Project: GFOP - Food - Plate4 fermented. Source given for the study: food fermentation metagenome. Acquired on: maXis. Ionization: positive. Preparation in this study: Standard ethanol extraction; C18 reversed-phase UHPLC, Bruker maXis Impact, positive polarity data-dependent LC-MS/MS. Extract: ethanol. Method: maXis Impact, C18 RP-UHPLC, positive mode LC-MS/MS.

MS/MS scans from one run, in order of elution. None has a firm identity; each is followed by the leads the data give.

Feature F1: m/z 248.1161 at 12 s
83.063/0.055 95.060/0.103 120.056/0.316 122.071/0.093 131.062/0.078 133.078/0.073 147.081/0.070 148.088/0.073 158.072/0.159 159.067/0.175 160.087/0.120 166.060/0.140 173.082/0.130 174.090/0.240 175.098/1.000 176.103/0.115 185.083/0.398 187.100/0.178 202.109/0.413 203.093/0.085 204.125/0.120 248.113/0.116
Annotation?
Fragments with one fitting formula: 160.087 C9H10N3+, 158.072 C9H8N3+, 122.071 C6H8N3+, 120.056 C6H6N3+, 95.060 C5H7N2+.

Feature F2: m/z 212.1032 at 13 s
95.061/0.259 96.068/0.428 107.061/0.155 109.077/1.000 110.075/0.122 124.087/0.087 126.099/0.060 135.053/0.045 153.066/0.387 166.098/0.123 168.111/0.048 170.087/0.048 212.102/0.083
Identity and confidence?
[M+H]+ of C9H13N3O3, probably N-Acetyl-3-methylhistidine, CC(=O)NC(Cc1cncn1C)C(=O)O. Class: Carboxylic acids and derivatives. Estimated probability 0.79.
Peaks: 212.102 precursor; 166.098 C8H12N3O+ (loss of CH2O2); 153.066 C7H9N2O2+ (*C(Cc1cncn1C)C(=O)O); 124.087 C6H10N3+ (loss of C3H4O3); 109.077 C6H9N2+; 107.061 C6H7N2+; 95.061 C5H7N2+ (*Cc1cncn1C)
Candidates for C9H13N3O3 [M+H]+, with the chance of each: N-Acetyl-3-methylhistidine, CC(=O)NC(Cc1cncn1C)C(=O)O: 79%; none of these: 21%

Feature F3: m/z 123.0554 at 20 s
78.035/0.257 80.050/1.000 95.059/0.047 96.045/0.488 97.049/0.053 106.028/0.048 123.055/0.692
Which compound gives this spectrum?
[M+H]+ of C6H6N2O; best candidate, uncertain: Nicotinamide, NC(=O)c1cccnc1. The call may need more than this one scan. Estimated probability 0.66.
Peaks: 123.055 precursor; 96.045 C5H6NO+ (loss of HCN); 80.050 C5H6N+ (loss of HNCO)
Candidates for C6H6N2O [M+H]+, with the chance of each: Nicotinamide, NC(=O)c1cccnc1: 66%; none of these: 34%
